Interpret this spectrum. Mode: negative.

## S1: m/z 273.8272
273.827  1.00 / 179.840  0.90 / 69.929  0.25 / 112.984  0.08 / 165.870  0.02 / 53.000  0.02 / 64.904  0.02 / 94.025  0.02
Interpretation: Likely inorganic or metal-containing ion. Estimated probability 0.80. It comes off at 1860 s. Energy setting: 21.5.

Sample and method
Organism: Solanum lycopersicum
MS platform: Thermo Q Exactive Plus Orbitrap
Study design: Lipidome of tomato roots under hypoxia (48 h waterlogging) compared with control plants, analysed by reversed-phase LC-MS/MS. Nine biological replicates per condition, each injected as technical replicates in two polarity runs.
Method: C30 reversed phase, negative mode
Extract: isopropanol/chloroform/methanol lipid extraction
Strain: Moneymaker
Treatment: control (no waterlogging)
Material: roots
Data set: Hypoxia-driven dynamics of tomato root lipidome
